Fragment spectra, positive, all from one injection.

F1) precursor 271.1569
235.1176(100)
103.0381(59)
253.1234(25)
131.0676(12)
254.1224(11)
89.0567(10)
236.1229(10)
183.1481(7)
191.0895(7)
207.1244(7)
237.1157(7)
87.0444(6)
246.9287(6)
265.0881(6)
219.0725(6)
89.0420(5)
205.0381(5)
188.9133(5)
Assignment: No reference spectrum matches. No confident formula. Observed at 2.3 min.

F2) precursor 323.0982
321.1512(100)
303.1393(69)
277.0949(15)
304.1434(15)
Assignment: Tentative composition C16H16N2NaO4+. This scan alone may not settle the call. Much of the strong signal is not assigned to this ion. Observed at 2.3 min.

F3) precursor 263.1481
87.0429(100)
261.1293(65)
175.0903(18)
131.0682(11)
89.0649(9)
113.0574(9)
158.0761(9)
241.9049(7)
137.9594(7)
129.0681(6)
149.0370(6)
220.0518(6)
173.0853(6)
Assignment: Tentative composition C12H23O6+. This scan alone may not settle the call. Estimated probability 0.69. Observed at 2.3 min.
Fragment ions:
  87.0429 = C4H7O2+

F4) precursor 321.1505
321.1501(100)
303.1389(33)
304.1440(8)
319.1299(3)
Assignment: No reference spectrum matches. Tentative formulas, best first: C18H25O3S+ (33% of fragment height). Losses from the precursor: H2O to 303.1389. Observed at 2.4 min.

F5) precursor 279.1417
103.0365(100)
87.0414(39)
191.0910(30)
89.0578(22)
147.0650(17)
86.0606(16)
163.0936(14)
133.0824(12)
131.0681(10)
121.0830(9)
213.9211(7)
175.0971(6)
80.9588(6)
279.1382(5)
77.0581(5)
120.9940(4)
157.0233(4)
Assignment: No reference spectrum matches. No confident formula. Low-mass fragments fit 86.0606 C4H8NO+. Observed at 2.4 min.

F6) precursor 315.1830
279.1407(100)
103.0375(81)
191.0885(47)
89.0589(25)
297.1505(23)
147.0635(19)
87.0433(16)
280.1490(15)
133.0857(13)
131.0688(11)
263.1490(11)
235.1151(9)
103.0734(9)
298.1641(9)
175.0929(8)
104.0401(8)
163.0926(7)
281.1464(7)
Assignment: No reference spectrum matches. No confident formula. Low-mass fragments fit 89.0589 C4H9O2+, 87.0433 C4H7O2+. Possible markers: 89.0589 (polyethylene glycol unit). Observed at 2.4 min.

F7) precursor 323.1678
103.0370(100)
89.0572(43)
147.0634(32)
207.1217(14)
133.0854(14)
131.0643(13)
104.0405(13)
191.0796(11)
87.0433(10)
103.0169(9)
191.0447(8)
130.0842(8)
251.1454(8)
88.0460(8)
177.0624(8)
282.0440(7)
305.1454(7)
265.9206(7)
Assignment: Tentative composition C14H27O8+. This scan alone may not settle the call. Much of the strong signal is not assigned to this ion. Observed at 2.5 min.

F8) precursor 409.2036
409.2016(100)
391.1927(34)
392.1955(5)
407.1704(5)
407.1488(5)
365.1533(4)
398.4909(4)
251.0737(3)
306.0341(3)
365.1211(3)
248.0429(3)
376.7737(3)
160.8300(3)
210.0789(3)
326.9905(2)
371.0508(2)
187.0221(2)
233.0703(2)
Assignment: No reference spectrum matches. Tentative formulas, best first: C23H26FN4O2+ (37% of fragment height). Losses from the precursor: H2O to 391.1927. Observed at 2.6 min.

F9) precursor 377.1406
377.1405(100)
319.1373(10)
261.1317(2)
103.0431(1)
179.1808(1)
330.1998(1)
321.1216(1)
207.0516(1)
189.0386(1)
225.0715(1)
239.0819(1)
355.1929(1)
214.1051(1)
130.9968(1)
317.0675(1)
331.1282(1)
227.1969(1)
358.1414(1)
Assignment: Tentative composition C14H26NaO10+. This scan alone may not settle the call. Estimated probability 0.77. Observed at 2.6 min.
Fragment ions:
  377.1405 = precursor
  189.0386 = C7H9O6+
  130.9968 = C4H3O5+

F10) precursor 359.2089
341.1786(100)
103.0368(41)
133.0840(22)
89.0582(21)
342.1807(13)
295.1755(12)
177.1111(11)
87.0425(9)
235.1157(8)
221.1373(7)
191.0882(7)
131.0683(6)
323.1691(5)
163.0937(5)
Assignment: Probably not a sample metabolite as such: magnesium adduct ion, MgC17H35O4S+. Estimated probability 0.81. Observed at 2.6 min.

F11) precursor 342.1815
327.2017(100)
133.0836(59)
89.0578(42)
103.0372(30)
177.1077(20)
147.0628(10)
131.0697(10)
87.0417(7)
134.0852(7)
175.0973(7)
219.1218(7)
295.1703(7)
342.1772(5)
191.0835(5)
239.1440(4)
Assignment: Probably not a sample metabolite as such: magnesium adduct ion, MgC18H28N3S+. Estimated probability 0.64. Observed at 2.6 min.

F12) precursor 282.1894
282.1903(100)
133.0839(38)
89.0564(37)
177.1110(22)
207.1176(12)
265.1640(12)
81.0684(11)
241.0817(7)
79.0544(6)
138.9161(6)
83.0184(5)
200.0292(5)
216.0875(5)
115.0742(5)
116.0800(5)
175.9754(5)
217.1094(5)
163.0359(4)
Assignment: Tentative composition C12H28NO6+. This scan alone may not settle the call. Observed at 2.6 min.

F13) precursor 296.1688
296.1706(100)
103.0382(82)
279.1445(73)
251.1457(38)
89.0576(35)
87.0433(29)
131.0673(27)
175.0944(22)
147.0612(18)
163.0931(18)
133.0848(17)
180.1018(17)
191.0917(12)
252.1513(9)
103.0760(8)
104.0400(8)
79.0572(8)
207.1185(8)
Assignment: Tentative composition C12H26NO7+. This scan alone may not settle the call. Estimated probability 0.88. Observed at 2.7 min.
Fragment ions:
  296.1706 = precursor
  279.1445 = C12H23O7+
  191.0917 = C8H15O5+
  180.1018 = C10H14NO2+
  103.0760 = C5H11O2+
  103.0382 = C4H7O3+
  87.0433 = C4H7O2+

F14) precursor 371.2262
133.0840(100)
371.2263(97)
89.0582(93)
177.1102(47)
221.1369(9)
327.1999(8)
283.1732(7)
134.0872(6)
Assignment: Composition C16H35O9+; not identified further. This scan alone may not settle the call. Much of the strong signal is not assigned to this ion. Observed at 2.7 min.

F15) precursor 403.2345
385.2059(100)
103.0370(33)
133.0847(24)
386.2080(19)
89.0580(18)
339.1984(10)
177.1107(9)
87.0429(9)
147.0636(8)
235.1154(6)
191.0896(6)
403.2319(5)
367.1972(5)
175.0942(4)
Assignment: Probably not a sample metabolite as such: magnesium adduct ion, MgC14H36N4O6Na+. Estimated probability 0.73. Observed at 2.7 min.

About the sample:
Species: Homo sapiens
MS platform: maXis impact HD
Method: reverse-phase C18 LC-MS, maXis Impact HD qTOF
Material: stool (fecal swab)
Extract: 90% ethanol-water
Project: American Gut Phase 1 - Metabolomics
MassIVE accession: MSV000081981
